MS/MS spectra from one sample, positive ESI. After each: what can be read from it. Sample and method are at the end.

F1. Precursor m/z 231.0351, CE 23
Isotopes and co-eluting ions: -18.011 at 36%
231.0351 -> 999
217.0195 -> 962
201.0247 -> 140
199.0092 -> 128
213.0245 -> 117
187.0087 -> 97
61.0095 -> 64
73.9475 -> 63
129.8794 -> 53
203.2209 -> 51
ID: Reads as metal adduct ion. Elutes at 127 s.

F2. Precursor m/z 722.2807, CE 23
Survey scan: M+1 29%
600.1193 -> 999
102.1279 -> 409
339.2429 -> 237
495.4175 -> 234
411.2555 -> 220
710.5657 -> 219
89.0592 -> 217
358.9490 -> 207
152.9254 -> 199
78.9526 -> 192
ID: No annotation. Elutes at 133 s.

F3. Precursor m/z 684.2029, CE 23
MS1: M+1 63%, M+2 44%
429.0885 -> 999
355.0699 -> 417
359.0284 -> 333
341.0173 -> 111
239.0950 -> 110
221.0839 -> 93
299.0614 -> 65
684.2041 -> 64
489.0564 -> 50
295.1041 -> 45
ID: Reads as siloxane background ion. Elutes at 127 s.

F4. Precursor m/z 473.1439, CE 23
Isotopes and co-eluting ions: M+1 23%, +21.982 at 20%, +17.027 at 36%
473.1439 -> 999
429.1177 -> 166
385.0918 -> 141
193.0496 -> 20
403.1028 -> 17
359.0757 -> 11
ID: [M+H]+ of C24H24O10; a weak lead is O=C1OCCOCCOC(=O)c2cccc(c2)C(=O)OCCOCCOC(=O)c2cccc1c2 or something close to it. Elutes at 135 s.
Candidates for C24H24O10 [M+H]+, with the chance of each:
  0.30 O=C1OCCOCCOC(=O)c2ccc(cc2)C(=O)OCCOCCOC(=O)c2ccc1cc2
  0.26 O=C1OCCOCCOC(=O)c2cccc(c2)C(=O)OCCOCCOC(=O)c2cccc1c2
  0.05 O=C1OCCOCCOC(=O)c2ccccc2C(=O)OCCOCCOC(=O)c2ccccc21
  0.39 something else
Peak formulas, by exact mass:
  473.1439 precursor
  429.1177 C22H21O9+ (C2H4O lost)
  403.1028 C20H19O9+ (C4H6O lost)
  385.0918 C20H17O8+ (C4H8O2 lost)
  359.0757 C18H15O8+ (C6H10O2 lost)
  193.0496 C10H9O4+

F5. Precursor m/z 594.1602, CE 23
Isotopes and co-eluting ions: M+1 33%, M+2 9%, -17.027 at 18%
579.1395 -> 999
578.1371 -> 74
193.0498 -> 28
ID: Tentative composition C30H28NO12+. This scan alone may not settle the call. Elutes at 128 s.

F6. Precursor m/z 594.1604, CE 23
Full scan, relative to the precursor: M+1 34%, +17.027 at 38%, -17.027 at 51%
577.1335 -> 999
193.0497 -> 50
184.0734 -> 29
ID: Tentative composition C30H28NO12+. Elutes at 124 s.
Peak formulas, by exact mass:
  577.1335 C30H25O12+ (NH3 lost)
  193.0497 C10H9O4+

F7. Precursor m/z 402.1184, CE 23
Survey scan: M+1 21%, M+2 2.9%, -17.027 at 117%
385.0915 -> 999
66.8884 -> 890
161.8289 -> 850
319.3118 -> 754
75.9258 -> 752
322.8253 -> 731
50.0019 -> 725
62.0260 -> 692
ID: Tentative composition C20H20NO8+. Another ion of the same compound would help confirm this. Much of the strong signal is not assigned to this ion. Elutes at 142 s.

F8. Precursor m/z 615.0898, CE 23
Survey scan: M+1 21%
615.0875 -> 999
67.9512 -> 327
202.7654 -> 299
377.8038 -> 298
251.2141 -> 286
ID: Tentative composition C30H24KO12+. Another ion of the same compound would help confirm this. Much of the strong signal is not assigned to this ion. Elutes at 134 s.

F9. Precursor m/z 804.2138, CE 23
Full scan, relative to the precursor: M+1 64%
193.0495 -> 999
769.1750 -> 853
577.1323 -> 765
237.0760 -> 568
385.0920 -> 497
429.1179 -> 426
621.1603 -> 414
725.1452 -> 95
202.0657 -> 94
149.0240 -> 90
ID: C40H38NO17+; most likely C40H34O17 as [M+NH4]+. No structure assigned. Elutes at 129 s.
Candidates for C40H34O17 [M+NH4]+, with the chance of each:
  0.45 O=C(O)c1ccc(C(=O)OCCOC(=O)c2ccc(C(=O)OCCOC(=O)c3ccc(C(=O)OCCOC(=O)c4ccc(C(=O)OCCO)cc4)cc3)cc2)cc1
  0.55 something else
Peak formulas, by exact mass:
  769.1750 C40H33O16+ (H2O + NH3 lost)
  621.1603 C32H29O13+ (C8H9NO4 lost)
  577.1323 C30H25O12+
  429.1179 C22H21O9+
  385.0920 C20H17O8+
  237.0760 C12H13O5+
  202.0657 C15H8N+
  193.0495 C10H9O4+
  149.0240 C8H5O3+

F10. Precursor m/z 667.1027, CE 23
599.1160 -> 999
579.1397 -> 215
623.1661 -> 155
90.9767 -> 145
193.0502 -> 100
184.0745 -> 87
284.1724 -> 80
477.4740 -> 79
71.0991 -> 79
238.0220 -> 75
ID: Candidate ion formulas, none certain: C20H30N4NaO16P2+ (score 0.83, explains 53%). If right, neutral C20H30N4O16P2, [M+Na]+. Elutes at 138 s.

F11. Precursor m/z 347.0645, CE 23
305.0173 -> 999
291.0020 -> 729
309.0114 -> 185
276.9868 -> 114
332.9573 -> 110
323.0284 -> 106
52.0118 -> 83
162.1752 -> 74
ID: Precursor loses C3H6 to 305.0173, C4H8 to 291.0020. Elutes at 129 s.

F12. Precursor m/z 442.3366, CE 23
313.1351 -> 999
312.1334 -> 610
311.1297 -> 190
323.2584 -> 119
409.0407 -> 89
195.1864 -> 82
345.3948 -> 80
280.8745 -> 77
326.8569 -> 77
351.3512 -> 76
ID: Tentative composition C21H48NO8+. Much of the strong signal is not assigned to this ion. Elutes at 140 s.

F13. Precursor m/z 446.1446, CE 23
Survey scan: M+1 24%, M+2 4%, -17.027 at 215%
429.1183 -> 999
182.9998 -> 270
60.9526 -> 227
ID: Tentative composition C22H24NO9+. Another ion of the same compound would help confirm this. Elutes at 143 s.
Peak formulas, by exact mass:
  429.1183 C22H21O9+ (NH3 lost)

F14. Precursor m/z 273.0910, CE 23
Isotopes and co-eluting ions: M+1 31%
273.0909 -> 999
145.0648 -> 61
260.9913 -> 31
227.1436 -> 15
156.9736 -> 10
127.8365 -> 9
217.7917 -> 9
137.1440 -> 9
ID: Tentative composition C19H13O2+. This scan alone may not settle the call. Elutes at 135 s.

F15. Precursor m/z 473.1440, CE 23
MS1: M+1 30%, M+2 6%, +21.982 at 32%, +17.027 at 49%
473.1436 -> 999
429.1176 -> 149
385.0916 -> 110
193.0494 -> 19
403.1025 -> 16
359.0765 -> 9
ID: [M+H]+ of C24H24O10; a weak lead is O=C1OCCOCCOC(=O)c2cccc(c2)C(=O)OCCOCCOC(=O)c2cccc1c2 or something close to it. Elutes at 125 s.
Candidates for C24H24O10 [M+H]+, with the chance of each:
  0.30 O=C1OCCOCCOC(=O)c2ccc(cc2)C(=O)OCCOCCOC(=O)c2ccc1cc2
  0.26 O=C1OCCOCCOC(=O)c2cccc(c2)C(=O)OCCOCCOC(=O)c2cccc1c2
  0.05 O=C1OCCOCCOC(=O)c2ccccc2C(=O)OCCOCCOC(=O)c2ccccc21
  0.39 something else
Peak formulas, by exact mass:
  473.1436 precursor
  429.1176 C22H21O9+ (C2H4O lost)
  403.1025 C20H19O9+ (C4H6O lost)
  385.0916 C20H17O8+ (C4H8O2 lost)
  359.0765 C18H15O8+ (C6H10O2 lost)
  193.0494 C10H9O4+

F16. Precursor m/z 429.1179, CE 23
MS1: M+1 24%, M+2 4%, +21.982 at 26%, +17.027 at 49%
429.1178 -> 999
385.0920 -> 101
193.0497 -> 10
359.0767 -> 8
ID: Tentative composition C22H21O9+. Elutes at 134 s.
Peak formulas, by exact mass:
  429.1178 precursor
  385.0920 C20H17O8+ (C2H4O lost)
  359.0767 C18H15O8+ (C4H6O lost)
  193.0497 C10H9O4+

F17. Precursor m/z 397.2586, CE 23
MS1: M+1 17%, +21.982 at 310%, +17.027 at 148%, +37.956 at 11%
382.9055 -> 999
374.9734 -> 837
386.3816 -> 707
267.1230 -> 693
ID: Tentative composition C22H37O6+. This scan alone may not settle the call. Elutes at 132 s.

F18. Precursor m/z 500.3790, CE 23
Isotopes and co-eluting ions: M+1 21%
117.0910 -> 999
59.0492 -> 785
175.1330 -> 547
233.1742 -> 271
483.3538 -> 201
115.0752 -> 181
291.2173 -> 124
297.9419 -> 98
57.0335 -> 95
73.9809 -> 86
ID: [M+NH4]+ of C24H50O9; best candidate, uncertain: PPG (8), CC(O)COC(C)COC(C)COC(C)COC(C)COC(C)COC(C)COC(C)CO. Class: Organooxygen compounds. Elutes at 135 s.
Candidates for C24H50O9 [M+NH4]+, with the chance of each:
  0.70 PPG (8), CC(O)COC(C)COC(C)COC(C)COC(C)COC(C)COC(C)COC(C)CO
  0.06 CC(O)COC(C)COC(C)COC(C)COCC(C)OCC(C)OCC(C)OCC(C)O
  0.24 something else
Peak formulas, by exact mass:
  483.3538 C24H51O9+ (NH3 lost)
  233.1742 C12H25O4+
  175.1330 C9H19O3+
  117.0910 C6H13O2+
  115.0752 C6H11O2+
  59.0492 C3H7O+
  57.0335 C3H5O+

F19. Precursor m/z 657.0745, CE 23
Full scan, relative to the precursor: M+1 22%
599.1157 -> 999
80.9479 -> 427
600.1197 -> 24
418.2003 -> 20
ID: Reads as inorganic or metal-containing ion. This scan alone may not settle the call. Elutes at 130 s.

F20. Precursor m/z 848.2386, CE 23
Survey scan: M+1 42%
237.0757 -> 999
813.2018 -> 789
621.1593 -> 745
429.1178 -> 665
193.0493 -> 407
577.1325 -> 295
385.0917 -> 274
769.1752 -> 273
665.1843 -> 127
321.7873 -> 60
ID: C42H42NO18+; most likely C42H38O18 as [M+NH4]+. No structure assigned. Elutes at 127 s.
Candidates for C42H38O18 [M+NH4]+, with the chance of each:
  0.48 O=C(OCCO)c1ccc(C(=O)OCCOC(=O)c2ccc(C(=O)OCCOC(=O)c3ccc(C(=O)OCCOC(=O)c4ccc(C(=O)OCCO)cc4)cc3)cc2)cc1
  0.52 something else
Peak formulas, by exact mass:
  813.2018 C42H37O17+ (H2O + NH3 lost)
  769.1752 C40H33O16+ (C2H9NO2 lost)
  665.1843 C34H33O14+ (C8H9NO4 lost)
  621.1593 C32H29O13+
  577.1325 C30H25O12+
  429.1178 C22H21O9+
  385.0917 C20H17O8+
  237.0757 C12H13O5+
  193.0493 C10H9O4+

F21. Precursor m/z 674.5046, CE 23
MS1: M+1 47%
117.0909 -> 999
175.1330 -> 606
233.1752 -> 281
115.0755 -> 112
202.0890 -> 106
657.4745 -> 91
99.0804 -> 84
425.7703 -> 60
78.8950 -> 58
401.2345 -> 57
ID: [M+NH4]+ of C33H68O12; best candidate, uncertain: PPG (11), CC(O)COC(C)COC(C)COC(C)COC(C)COC(C)COC(C)COC(C)COC(C)COC(C)COC(C)CO. Elutes at 137 s.
Candidates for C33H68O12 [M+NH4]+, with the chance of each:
  0.69 PPG (11), CC(O)COC(C)COC(C)COC(C)COC(C)COC(C)COC(C)COC(C)COC(C)COC(C)COC(C)CO
  0.31 something else
Peak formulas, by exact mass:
  233.1752 C12H25O4+
  175.1330 C9H19O3+
  117.0909 C6H13O2+
  115.0755 C6H11O2+
  99.0804 C6H11O+

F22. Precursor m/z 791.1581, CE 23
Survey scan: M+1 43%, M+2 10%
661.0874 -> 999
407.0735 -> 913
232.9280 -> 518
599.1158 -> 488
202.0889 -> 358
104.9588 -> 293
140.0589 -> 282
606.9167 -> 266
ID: Tentative composition C40H32NaO16+. Another ion of the same compound would help confirm this. Elutes at 137 s.

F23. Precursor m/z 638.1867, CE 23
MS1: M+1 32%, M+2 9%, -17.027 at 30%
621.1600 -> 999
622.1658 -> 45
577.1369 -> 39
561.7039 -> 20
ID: Tentative composition C32H32NO13+. Elutes at 138 s.
Peak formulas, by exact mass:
  621.1600 C32H29O13+ (NH3 lost)

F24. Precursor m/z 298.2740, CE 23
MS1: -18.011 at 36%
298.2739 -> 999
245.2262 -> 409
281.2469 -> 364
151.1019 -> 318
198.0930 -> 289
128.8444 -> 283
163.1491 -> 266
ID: The ion is C18H36NO2+. Elutes at 127 s.

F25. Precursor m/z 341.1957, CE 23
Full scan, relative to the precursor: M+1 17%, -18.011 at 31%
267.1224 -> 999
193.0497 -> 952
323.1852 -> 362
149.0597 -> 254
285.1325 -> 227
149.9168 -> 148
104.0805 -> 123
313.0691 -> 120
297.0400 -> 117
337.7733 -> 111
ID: Tentative composition C18H29O6+. Another ion of the same compound would help confirm this. Elutes at 143 s.
Peak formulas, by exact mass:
  323.1852 C18H27O5+ (H2O lost)
  285.1325 C14H21O6+ (C4H8 lost)
  267.1224 C14H19O5+ (C4H10O lost)
  149.0597 C9H9O2+ (C9H20O4 lost)

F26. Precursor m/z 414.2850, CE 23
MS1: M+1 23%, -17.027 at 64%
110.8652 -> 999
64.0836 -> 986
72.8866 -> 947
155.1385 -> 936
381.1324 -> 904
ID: Tentative composition C22H40NO6+. Another ion of the same compound would help confirm this. Much of the strong signal is not assigned to this ion. Elutes at 131 s.

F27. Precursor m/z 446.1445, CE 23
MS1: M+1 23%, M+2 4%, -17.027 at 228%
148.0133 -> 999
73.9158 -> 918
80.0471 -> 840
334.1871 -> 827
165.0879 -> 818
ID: Tentative composition C22H24NO9+. Another ion of the same compound would help confirm this. Elutes at 133 s.

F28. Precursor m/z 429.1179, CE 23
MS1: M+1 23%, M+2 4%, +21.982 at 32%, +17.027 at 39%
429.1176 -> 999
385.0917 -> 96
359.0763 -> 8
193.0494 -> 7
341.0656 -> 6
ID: Tentative composition C22H21O9+. Elutes at 123 s.
Peak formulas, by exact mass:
  429.1176 precursor
  385.0917 C20H17O8+ (C2H4O lost)
  359.0763 C18H15O8+ (C4H6O lost)
  341.0656 C18H13O7+ (C4H8O2 lost)
  193.0494 C10H9O4+

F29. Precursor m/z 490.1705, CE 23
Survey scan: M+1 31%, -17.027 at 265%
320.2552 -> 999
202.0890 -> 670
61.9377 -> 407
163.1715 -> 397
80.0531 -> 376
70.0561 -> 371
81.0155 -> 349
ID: Tentative composition C24H28NO10+. Another ion of the same compound would help confirm this. Elutes at 139 s.

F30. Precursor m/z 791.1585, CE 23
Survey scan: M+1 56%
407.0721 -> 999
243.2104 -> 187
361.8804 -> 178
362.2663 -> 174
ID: Tentative composition C40H32NaO16+. Another ion of the same compound would help confirm this. Elutes at 126 s.

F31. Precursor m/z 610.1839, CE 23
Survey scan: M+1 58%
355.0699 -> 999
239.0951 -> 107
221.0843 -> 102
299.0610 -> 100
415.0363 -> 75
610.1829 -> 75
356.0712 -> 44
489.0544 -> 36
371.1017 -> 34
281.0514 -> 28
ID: Reads as siloxane background ion. Elutes at 125 s.

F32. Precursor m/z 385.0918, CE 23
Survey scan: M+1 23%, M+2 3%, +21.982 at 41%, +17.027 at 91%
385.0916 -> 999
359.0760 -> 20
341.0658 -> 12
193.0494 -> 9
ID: [M+H]+ of C20H16O8; best candidate, uncertain: O=C1OCCOC(=O)c2ccc(cc2)C(=O)OCCOC(=O)c2ccc1cc2. Elutes at 137 s.
Candidates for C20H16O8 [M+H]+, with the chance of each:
  0.63 O=C1OCCOC(=O)c2ccc(cc2)C(=O)OCCOC(=O)c2ccc1cc2
  0.05 O=C1OCCOC(=O)c2cccc(c2)C(=O)OCCOC(=O)c2cccc1c2
  0.32 something else
Peak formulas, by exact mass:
  385.0916 precursor
  359.0760 C18H15O8+ (C2H2 lost)
  341.0658 C18H13O7+ (C2H4O lost)
  193.0494 C10H9O4+ (C10H8O4 lost)

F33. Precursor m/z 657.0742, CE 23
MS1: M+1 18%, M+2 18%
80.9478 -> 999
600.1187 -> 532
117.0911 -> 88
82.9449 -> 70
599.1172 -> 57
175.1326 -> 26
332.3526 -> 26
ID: Reads as inorganic or metal-containing ion. This scan alone may not settle the call. Elutes at 138 s.

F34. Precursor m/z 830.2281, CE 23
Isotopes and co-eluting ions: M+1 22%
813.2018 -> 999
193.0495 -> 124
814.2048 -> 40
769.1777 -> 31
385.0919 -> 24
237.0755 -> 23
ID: [M+NH4]+ of C42H36O17; best candidate, uncertain: O=C1OCCOCCOC(=O)c2ccc(cc2)C(=O)OCCOC(=O)c2ccc(cc2)C(=O)OCCOC(=O)c2ccc(cc2)C(=O)OCCOC(=O)c2ccc1cc2. Elutes at 143 s.
Candidates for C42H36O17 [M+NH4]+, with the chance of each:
  0.54 O=C1OCCOCCOC(=O)c2ccc(cc2)C(=O)OCCOC(=O)c2ccc(cc2)C(=O)OCCOC(=O)c2ccc(cc2)C(=O)OCCOC(=O)c2ccc1cc2
  0.46 something else
Peak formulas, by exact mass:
  813.2018 C42H37O17+ (NH3 lost)
  193.0495 C10H9O4+

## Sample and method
Source: Homo sapiens
Instrument: Thermo Orbitrap Exploris 240
Treatment: mock infection
Time: 24 hours post infection
Material: cultured fibroblast cells
Strain: HFF-hTERT fibroblasts
This injection: chromatography: Reversed phase; Phenomenex Kinetex C18 (100 x 2.1mm,2.6um); infection status: Uninfected
Project: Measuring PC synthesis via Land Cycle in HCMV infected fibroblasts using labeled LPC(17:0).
